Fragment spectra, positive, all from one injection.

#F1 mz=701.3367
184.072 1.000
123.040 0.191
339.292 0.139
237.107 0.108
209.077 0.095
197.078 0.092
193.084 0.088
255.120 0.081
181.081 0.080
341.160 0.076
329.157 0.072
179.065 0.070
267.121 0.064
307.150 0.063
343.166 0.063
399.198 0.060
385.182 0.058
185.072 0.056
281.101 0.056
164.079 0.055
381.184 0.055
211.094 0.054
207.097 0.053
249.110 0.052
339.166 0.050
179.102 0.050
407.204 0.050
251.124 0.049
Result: Candidate ion formulas, none certain: C37H48F3N4O4S+ (score 0.31, explains 100%). RT 646 s.

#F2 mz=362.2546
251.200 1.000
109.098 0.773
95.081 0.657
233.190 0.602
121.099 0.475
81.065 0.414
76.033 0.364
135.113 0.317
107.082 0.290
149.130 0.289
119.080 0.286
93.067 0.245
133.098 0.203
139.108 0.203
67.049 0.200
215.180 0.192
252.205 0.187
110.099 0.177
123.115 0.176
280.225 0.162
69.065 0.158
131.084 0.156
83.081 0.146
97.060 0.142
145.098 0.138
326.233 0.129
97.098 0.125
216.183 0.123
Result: Losses from the precursor: 2 H2O to 326.233. RT 264 s.

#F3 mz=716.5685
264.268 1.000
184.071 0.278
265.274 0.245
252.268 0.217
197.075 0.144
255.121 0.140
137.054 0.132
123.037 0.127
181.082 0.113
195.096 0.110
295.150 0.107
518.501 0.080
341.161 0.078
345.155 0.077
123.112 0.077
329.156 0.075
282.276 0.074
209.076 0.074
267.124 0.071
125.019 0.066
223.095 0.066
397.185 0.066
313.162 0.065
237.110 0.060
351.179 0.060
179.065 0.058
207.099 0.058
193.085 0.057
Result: Likely the lipid HexCer 34:1;O3 (C40H77NO9, [M+H]+). RT 700 s.

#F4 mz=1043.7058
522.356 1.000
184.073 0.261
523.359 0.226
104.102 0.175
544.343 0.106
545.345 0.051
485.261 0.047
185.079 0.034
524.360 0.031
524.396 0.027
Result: Ion formula C52H105N2O14P2+; adduct and structure open. Much of the strong signal is not assigned to this ion. RT 477 s.

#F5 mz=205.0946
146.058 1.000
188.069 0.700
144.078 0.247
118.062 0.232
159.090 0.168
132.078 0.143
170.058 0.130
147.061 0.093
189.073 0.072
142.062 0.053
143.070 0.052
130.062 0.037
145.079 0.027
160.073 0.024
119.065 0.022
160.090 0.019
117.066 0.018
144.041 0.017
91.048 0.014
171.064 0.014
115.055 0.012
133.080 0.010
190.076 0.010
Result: Losses from the precursor: H2O + NH3 to 170.058, CH2O2 to 159.090. Small ions: 143.070 C7H11O3+. RT 80 s.

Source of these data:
Organism or sample type: Homo sapiens
Mass spectrometer: maXis
Study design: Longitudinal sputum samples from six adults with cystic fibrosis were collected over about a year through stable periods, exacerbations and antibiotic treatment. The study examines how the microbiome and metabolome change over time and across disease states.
This injection: material: sputum; method: Bruker maXis Impact II, C18 reversed-phase LC-MS/MS; extract: ethyl acetate and methanol; clinical group: cystic fibrosis
Dataset: Longitudinal CF Sputum Samples
